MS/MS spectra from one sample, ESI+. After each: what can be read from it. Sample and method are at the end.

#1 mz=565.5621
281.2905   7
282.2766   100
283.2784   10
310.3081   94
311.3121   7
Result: Tentatively N-[2-(hexadecanoylamino)ethyl]octadecanamide, CCCCCCCCCCCCCCCCCC(=O)NCCNC(=O)CCCCCCCCCCCCCCC or a related isomer (C36H72N2O2, [M+H]+). A better scan would help confirm this. (p = 0.61). Eluted at 1212 s. Energy setting: 43.
Chance of each structure for C36H72N2O2 [M+H]+: N-[2-(hexadecanoylamino)ethyl]octadecanamide, CCCCCCCCCCCCCCCCCC(=O)NCCNC(=O)CCCCCCCCCCCCCCC, p=0.61; none of these, p=0.39
Peaks: 282.2766 C18H36NO+; 310.3081 C20H40NO+

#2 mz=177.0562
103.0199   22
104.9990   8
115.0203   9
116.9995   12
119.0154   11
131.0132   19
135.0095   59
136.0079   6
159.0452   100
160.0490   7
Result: Likely aluminium adduct ion: AlC5H12NO4+. (p = 0.73). Eluted at 1212 s. Energy setting: 11.7.

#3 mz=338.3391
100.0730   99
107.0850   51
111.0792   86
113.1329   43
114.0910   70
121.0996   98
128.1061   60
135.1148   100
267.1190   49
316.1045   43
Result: The ion is C22H44NO+. Much of the strong signal is not assigned to this ion. Eluted at 1215 s. Energy setting: 24.6.

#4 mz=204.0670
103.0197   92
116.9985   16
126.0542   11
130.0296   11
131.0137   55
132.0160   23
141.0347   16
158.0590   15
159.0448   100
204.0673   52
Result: Mass differences fit CH3NO to 159.0448. Small ions: 126.0542 C6H8NO2+. No formula scored well. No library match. Eluted at 1216 s. Energy setting: 14.

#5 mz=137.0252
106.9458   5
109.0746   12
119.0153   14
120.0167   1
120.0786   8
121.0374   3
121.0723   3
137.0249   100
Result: Best ion formula, uncertain: C4H9O3S+. A better scan would help confirm this. Eluted at 1217 s. Energy setting: 8.5.

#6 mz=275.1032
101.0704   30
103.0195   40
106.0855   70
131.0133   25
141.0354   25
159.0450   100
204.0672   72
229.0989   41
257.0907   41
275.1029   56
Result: Mass differences fit CH2O2 to 229.0989. Small ions: 106.0855 C4H12NO2+, 101.0704 C4H9N2O+. No formula scored well. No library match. Eluted at 1217 s. Energy setting: 20.

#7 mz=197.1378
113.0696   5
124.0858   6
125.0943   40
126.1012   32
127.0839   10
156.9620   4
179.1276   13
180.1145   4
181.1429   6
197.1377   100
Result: Mass differences fit H2O to 179.1276. Small ions: 126.1012 C6H12N3+, 124.0858 C6H10N3+, 113.0696 C5H9N2O+. No formula scored well. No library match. Eluted at 1217 s. Energy setting: 13.

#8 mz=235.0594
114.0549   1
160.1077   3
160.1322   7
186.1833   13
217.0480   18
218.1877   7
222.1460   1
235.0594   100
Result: Mass differences fit H2O to 217.0480. No formula scored well. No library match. Eluted at 1219 s. Energy setting: 16.

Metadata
Organism: Homo sapiens
Mass spectrometer: Agilent 6550 QTOF
Method: HILIC positive mode
Material: follicular fluid
Run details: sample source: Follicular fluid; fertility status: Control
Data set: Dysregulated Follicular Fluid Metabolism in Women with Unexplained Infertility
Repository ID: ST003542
